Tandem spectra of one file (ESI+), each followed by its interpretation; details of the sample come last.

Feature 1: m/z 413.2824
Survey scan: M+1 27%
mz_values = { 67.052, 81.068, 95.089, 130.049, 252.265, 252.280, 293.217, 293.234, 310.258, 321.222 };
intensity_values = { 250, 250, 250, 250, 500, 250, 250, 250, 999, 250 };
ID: Ion formula probably C20H44O6P+. What was isolated is the M+2 isotope of that ion. Observed at 2.0 min.

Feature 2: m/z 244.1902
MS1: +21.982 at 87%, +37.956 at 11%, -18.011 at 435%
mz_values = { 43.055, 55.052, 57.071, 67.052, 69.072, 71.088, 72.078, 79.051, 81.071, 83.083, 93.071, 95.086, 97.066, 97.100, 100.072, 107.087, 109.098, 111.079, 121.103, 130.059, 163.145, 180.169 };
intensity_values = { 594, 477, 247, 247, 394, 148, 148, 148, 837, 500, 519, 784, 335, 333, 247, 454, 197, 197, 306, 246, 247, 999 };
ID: The ion is C13H26NO3+. This scan alone may not settle the call. Much of the strong signal is not assigned to this ion. Observed at 1.9 min.

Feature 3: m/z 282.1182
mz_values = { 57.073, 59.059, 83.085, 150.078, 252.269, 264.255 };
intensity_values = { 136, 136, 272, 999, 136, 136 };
annotation = ["", "C2H7N2+", "C6H11+", "C6H8N5+", "", ""]
ID: The ion is C11H16N5O4+. This scan alone may not settle the call. The spectrum may be mixed. Observed at 2.1 min.

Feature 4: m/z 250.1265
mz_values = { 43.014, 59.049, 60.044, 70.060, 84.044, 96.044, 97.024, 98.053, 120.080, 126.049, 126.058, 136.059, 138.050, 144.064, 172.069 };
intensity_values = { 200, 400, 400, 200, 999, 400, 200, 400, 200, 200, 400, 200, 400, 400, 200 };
annotation = ["", "C3H7O+", "C2H6NO+", "", "C4H6NO+", "C5H6NO+", "", "", "C8H10N+", "", "", "C4H10NO4+", "", "C6H10NO3+", ""]
ID: Ion formula probably C10H20NO6+. This scan alone may not settle the call. The spectrum may be mixed. Observed at 2.2 min.
Structure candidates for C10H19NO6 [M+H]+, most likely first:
  CCOC1OC(CO)C(O)C(O)C1NC(C)=O 0.14
  COC1OC(CO)C(O)C(OC)C1NC(C)=O 0.07
  COCC1OC(O)C(NC(C)=O)C(OC)C1O 0.06
  COCC1OC(O)C(NC(C)=O)C(O)C1OC 0.03
  none of these 0.70

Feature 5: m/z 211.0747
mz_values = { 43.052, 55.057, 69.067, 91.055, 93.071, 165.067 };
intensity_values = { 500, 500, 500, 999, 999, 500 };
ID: Ion formula probably C14H11O2+. The spectrum may be mixed. Observed at 1.9 min.

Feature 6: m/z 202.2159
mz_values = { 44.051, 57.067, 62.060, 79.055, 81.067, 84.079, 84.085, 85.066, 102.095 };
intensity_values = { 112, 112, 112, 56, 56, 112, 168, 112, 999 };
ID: Low-mass fragments fit 62.060 C2H8NO+. Formula: undetermined. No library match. The spectrum may be mixed. Observed at 2.1 min.

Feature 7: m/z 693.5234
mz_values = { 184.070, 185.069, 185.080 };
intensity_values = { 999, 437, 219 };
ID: The ion is C37H75NO8P+. What was isolated is the M+1 isotope of that ion. The spectrum may be mixed. Observed at 2.2 min.

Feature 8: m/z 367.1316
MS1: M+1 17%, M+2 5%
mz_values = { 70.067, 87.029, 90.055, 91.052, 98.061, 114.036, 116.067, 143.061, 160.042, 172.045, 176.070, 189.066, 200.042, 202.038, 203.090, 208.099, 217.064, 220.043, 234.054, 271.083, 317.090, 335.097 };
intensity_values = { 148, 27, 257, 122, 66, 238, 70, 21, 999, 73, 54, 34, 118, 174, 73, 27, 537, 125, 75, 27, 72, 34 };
annotation = ["", "", "C3H8NO2+", "", "C5H8NO+", "", "", "", "C6H10NO2S+", "", "C10H10NO2+", "", "", "", "", "", "", "C11H10NO2S+", "C15H8NO2+", "", "", ""]
ID: Tentatively COC(=O)C(NC(=O)Cc1ccccc1)C1NC(C(=O)O)C(C)(C)S1 or a related isomer (C17H22N2O5S, [M+H]+). Observed at 2.2 min.
Structure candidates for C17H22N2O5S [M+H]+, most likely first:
  COC(=O)C(NC(=O)Cc1ccccc1)C1NC(C(=O)O)C(C)(C)S1 0.29
  none of these 0.71

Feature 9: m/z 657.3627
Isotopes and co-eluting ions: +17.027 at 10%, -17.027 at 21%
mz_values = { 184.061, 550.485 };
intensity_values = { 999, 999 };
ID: Ion formula probably C28H58NaO15+. This ion alone may not settle the call. Observed at 2.2 min.

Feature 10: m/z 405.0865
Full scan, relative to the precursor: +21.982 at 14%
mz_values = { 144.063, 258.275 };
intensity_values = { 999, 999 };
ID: Ion formula probably C17H22KN2O5S+. This ion alone may not settle the call. Observed at 2.2 min.

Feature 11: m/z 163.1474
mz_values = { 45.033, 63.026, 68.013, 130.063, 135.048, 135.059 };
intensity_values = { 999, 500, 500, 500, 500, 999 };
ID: Ion formula probably C12H19+. This ion alone may not settle the call. Much of the strong signal is not assigned to this ion. The spectrum may be mixed. Observed at 1.9 min.

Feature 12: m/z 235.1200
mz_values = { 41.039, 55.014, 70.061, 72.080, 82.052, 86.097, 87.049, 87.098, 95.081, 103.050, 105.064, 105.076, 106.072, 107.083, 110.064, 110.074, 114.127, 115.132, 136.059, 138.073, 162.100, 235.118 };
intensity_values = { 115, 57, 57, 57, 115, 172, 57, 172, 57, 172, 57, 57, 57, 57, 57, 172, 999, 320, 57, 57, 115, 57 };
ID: Ion formula probably C11H15N4O2+. This scan alone may not settle the call. Much of the strong signal is not assigned to this ion. The spectrum may be mixed. Observed at 2.2 min.

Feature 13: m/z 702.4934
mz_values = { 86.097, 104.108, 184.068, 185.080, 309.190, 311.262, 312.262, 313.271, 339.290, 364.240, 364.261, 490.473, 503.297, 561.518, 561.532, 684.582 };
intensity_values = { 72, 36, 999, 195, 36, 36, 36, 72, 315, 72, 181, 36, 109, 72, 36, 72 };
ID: Ion formula probably C34H72NO13+. This spectrum alone may not be enough to confirm it. The spectrum may be mixed. Observed at 2.0 min.

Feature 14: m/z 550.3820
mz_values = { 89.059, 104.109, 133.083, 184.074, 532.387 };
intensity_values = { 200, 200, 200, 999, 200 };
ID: Likely the lipid LPC 20:1 (C28H56NO7P, [M+H]+). This scan alone may not settle the call. The spectrum may be mixed. Observed at 2.2 min.

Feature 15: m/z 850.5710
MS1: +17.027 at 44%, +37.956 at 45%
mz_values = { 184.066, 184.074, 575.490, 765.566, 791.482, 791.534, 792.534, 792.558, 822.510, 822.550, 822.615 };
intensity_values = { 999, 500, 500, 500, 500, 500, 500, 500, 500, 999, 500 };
annotation = ["", "", "", "", "", "C44H81KO7P+ (C2H5NO lost)", "C43H80KNO7P+ (C3H6O lost)", "", "", "", ""]
ID: Ion formula probably C46H86KNO8P+. This ion alone may not settle the call. Observed at 1.9 min.

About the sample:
Sample origin: Homo sapiens
Mass spectrometer: ABI Sciex 6600 TripleTOF
Strain: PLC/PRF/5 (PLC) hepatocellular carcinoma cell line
Genotype: wild type
Material: Cultured cells
Run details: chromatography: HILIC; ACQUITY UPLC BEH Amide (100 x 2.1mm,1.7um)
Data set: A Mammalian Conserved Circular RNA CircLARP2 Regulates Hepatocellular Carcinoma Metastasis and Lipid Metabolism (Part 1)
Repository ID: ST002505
